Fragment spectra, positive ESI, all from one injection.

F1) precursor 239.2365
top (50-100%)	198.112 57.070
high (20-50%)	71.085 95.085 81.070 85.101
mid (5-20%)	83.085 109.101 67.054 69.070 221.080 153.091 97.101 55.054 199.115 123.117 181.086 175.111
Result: Ion formula C16H31O+; adduct and structure open. (p = 1.00). Eluted at 0.2 min.
Fragment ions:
  55.054: C4H7+
  57.070: C4H9+
  67.054: C5H7+
  69.070: C5H9+
  71.085: C5H11+
  81.070: C6H9+
  83.085: C6H11+
  85.101: C6H13+
  95.085: C7H11+
  97.101: C7H13+
  109.101: C8H13+
  123.117: C9H15+

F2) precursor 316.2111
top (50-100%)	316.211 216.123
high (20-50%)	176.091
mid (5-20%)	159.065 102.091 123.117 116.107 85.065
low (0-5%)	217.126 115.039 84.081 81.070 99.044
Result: Tentatively COC(=O)CCC(=O)OCCN1C(C)(C)CC(O)CC1(C)C (C16H29NO5, [M+H]+). (p = 0.65). Eluted at 0.3 min.
Structure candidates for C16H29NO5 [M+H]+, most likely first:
  COC(=O)CCC(=O)OCCN1C(C)(C)CC(O)CC1(C)C 65%
  C=C(CC(=O)OC)OOCCN1C(C)(C)CC(O)CC1(C)C 6%
  COC(=O)CCC(=O)OCCN1C(C)(C)CCC(O)C1(C)C 3%
  other 26%
Fragment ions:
  84.081: C5H10N+
  85.065: C5H9O+
  102.091: C5H12NO+
  115.039: C5H7O3+
  116.107: C6H14NO+
  123.117: C9H15+
  159.065: C7H11O4+
  176.091: C7H14NO4+
  216.123: C10H18NO4+
  316.211: C16H30NO5+ (precursor)

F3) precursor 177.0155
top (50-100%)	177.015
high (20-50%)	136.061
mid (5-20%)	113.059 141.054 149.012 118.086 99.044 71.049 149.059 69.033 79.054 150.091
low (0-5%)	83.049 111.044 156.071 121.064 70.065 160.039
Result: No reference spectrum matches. Formula: undetermined. Low-mass fragments fit 69.033 C4H5O+. Eluted at 0.3 min.

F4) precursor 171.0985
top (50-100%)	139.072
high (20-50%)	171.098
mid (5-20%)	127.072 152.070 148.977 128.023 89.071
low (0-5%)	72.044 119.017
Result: [M+H]+ of C5H10N6O, probably 2-N-(methoxymethyl)-1,3,5-triazine-2,4,6-triamine, COCNc1nc(N)nc(N)n1. Likely class: Triazines. (p = 0.71). Eluted at 0.3 min.
Structure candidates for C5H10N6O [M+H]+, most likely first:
  2-N-(methoxymethyl)-1,3,5-triazine-2,4,6-triamine, COCNc1nc(N)nc(N)n1 71%
  other 29%
Fragment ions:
  89.071: C3H9N2O+
  171.098: C5H11N6O+ (precursor)

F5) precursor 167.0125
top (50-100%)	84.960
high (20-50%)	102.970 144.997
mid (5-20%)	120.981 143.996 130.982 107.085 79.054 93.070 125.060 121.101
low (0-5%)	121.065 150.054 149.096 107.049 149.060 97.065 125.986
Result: Reads as inorganic or metal-containing ion. This scan alone may not settle the call. (p = 0.78). Eluted at 0.3 min.

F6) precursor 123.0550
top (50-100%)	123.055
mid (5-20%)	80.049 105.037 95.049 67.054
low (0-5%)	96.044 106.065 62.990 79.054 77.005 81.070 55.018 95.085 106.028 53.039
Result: [M+H]+ of C6H6N2O: Nicotinamide, NC(=O)c1cccnc1. Eluted at 0.3 min.

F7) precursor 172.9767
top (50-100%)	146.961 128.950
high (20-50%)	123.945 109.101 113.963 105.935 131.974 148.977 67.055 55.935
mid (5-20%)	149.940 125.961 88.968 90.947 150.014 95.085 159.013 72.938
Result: Reads as iron adduct ion (FeC4H7NO3+). (p = 0.95). Eluted at 0.3 min.

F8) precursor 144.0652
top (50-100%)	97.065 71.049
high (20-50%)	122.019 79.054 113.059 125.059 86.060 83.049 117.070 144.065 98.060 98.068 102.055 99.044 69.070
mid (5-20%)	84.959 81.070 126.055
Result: Ion formula C6H10NO3+; adduct and structure open. Eluted at 0.4 min.

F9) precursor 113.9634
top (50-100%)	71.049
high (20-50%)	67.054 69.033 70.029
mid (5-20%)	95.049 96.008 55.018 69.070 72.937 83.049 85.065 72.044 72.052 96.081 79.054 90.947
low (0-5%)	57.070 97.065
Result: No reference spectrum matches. Formula: undetermined. Eluted at 0.4 min.

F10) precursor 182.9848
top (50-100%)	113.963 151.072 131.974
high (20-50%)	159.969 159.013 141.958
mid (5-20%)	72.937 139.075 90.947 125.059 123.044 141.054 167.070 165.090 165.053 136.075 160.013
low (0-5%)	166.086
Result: Reads as iron adduct ion (FeC5H7N2O2+). This scan alone may not settle the call. (p = 0.84). Eluted at 0.4 min.

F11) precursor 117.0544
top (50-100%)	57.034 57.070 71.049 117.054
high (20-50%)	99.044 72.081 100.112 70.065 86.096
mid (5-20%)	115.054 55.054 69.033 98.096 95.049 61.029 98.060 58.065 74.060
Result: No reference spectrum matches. Formula: undetermined. Neutral losses: H2O to 99.044, CH2O2 to 71.049, C2H4O2 to 57.034. Low-mass fragments fit 99.044 C5H7O2+, 71.049 C4H7O+, 69.033 C4H5O+, 61.029 C2H5O2+, 57.070 C4H9+, 57.034 C3H5O+, 55.054 C4H7+. Eluted at 0.4 min.

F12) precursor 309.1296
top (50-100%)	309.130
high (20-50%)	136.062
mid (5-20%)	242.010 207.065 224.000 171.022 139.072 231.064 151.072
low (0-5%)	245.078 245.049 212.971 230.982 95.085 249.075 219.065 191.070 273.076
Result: C12H17N6O4+; most likely C12H16N6O4 as [M+H]+. No structure assigned. This scan alone may not settle the call. (p = 0.74). Eluted at 0.4 min.
Structure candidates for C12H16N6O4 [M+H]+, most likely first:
  NECA, CCNC(=O)C1OC(n2cnc3c(N)ncnc32)C(O)C1O 22%
  other 78%
Fragment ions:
  95.085: C7H11+
  136.062: C5H6N5+
  231.064: C11H9N3O3+•
  245.078: C10H9N6O2+
  309.130: C12H17N6O4+ (precursor)

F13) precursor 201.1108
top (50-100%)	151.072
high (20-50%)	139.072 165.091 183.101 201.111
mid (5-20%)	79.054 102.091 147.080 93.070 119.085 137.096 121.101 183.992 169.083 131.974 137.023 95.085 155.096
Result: C10H17O4+; most likely C10H16O4 as [M+H]+. No structure assigned. Eluted at 0.5 min.

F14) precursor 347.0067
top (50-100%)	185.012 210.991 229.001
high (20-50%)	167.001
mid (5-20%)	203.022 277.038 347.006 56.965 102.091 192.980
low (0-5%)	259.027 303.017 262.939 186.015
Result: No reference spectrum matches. Tentative formulas, best first: C10H13ClN2NaO6S+ (score 0.17, explains 87%). Low-mass fragments fit 102.091 C5H12NO+. Eluted at 0.5 min.

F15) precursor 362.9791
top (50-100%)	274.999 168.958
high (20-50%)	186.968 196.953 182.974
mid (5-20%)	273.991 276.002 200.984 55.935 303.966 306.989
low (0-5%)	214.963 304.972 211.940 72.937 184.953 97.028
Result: Reads as inorganic or metal-containing ion. (p = 0.80). Eluted at 0.5 min.

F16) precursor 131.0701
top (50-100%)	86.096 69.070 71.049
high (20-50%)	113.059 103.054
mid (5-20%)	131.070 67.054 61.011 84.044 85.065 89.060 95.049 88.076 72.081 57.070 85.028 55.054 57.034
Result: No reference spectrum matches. Formula: undetermined. Neutral losses: H2O to 113.059, CH2O2 to 85.065, C2H4O2 to 71.049, CH2O2 + H2O to 67.054. Low-mass fragments fit 113.059 C6H9O2+, 89.060 C4H9O2+, 85.065 C5H9O+, 85.028 C4H5O2+, 84.044 C4H6NO+, 71.049 C4H7O+, 69.070 C5H9+, 67.054 C5H7+, 57.070 C4H9+, 57.034 C3H5O+, 55.054 C4H7+. Eluted at 0.5 min.

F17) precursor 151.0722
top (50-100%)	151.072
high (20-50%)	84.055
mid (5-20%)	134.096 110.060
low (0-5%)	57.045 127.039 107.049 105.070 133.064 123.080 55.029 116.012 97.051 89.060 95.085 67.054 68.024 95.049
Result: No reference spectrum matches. Formula: undetermined. Low-mass fragments fit 110.060 C6H8NO+, 107.049 C7H7O+, 97.051 C3H5N4+, 95.085 C7H11+, 95.049 C6H7O+, 89.060 C4H9O2+, 84.055 C3H6N3+, 68.024 C2H2N3+, 67.054 C5H7+, 57.045 C2H5N2+. Eluted at 0.5 min.

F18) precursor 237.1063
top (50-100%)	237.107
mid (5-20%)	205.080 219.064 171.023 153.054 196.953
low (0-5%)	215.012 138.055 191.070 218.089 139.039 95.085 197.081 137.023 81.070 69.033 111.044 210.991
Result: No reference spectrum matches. Formula: undetermined. Neutral losses: CH4O to 205.080. Low-mass fragments fit 95.085 C7H11+, 81.070 C6H9+, 69.033 C4H5O+. Eluted at 0.5 min.

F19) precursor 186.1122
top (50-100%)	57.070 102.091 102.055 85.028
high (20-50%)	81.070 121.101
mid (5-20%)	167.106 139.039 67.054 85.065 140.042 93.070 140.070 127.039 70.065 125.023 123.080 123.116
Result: C9H16NO3+; most likely C9H15NO3 as [M+H]+. No structure assigned. (p = 0.82). Eluted at 0.5 min.
Structure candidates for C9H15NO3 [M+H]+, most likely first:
  CC(=O)CC(=O)NC(=O)CC(C)C (in silico) 7%
  2-methyl-N-(3-oxobutanoyl)butanamide, CCC(C)C(=O)NC(=O)CC(C)=O 6%
  N-(3-oxobutanoyl)pentanamide, CCCCC(=O)NC(=O)CC(C)=O 4%
  other 83%
Fragment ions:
  57.070: C4H9+
  67.054: C5H7+
  70.065: C4H8N+
  81.070: C6H9+
  85.028: C4H5O2+
  85.065: C5H9O+
  93.070: C7H9+
  102.055: C4H8NO2+
  102.091: C5H12NO+
  123.080: C8H11O+
  127.039: C6H7O3+
  140.070: C7H10NO2+

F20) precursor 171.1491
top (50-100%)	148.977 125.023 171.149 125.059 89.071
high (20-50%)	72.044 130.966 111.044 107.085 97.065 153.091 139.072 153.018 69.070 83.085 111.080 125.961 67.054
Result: Tentative composition C9H19N2O+. This scan alone may not settle the call. Some main peaks are unassigned, so the spectrum may be mixed. Eluted at 0.5 min.

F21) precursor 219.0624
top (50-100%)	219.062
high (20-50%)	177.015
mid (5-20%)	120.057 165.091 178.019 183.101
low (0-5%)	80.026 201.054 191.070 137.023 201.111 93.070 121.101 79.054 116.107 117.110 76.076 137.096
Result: C10H12NaO4+; most likely C10H12O4 as [M+Na]+. No structure assigned. (p = 0.80). Eluted at 0.5 min.
Fragment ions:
  79.054: C6H7+
  80.026: C5H4O+•
  93.070: C7H9+
  120.057: C8H8O+•
  137.023: C7H5O3+
  177.015: C7H6NaO4+
  219.062: C10H12NaO4+ (precursor)

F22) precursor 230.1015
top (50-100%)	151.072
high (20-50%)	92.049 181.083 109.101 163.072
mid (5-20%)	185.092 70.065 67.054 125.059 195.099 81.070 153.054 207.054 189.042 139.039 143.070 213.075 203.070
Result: Ion formula C10H16NO5+; adduct and structure open. This scan alone may not settle the call. Eluted at 0.5 min.

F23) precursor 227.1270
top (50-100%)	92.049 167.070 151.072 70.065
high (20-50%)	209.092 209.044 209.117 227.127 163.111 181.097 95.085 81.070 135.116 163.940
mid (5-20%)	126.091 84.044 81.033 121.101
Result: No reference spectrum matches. Formula: undetermined. Neutral losses: H2O to 209.117, CH2O2 + H2O to 163.111, C5H8O4 to 95.085, C6H10O4 to 81.070. Low-mass fragments fit 163.111 C11H15O+, 135.116 C10H15+, 95.085 C7H11+, 92.049 C6H6N+, 81.070 C6H9+, 81.033 C5H5O+, 70.065 C4H8N+. Eluted at 0.5 min.

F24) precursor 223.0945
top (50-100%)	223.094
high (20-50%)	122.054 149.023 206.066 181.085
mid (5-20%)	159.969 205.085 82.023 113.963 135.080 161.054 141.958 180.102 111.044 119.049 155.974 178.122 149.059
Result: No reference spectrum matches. Formula: undetermined. Neutral losses: H2O to 205.085. Low-mass fragments fit 135.080 C9H11O+, 111.044 C6H7O2+. Eluted at 0.5 min.

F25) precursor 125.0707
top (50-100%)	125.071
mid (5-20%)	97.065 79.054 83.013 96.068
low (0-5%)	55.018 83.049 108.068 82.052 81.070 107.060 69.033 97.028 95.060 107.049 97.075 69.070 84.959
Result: C6H9N2O+; most likely C6H8N2O as [M+H]+. No structure assigned. Eluted at 0.6 min.

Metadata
Sample origin: Alternaria
Acquired on: Q Exactive
Study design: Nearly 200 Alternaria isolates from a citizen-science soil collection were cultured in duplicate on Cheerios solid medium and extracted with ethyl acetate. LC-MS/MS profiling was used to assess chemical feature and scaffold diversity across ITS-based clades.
Time: 3 weeks
Extract: ethyl acetate
Material: fungal culture extract
Method: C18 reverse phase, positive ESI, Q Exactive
Project: Chemical and Genetic Fungal Diversity
MassIVE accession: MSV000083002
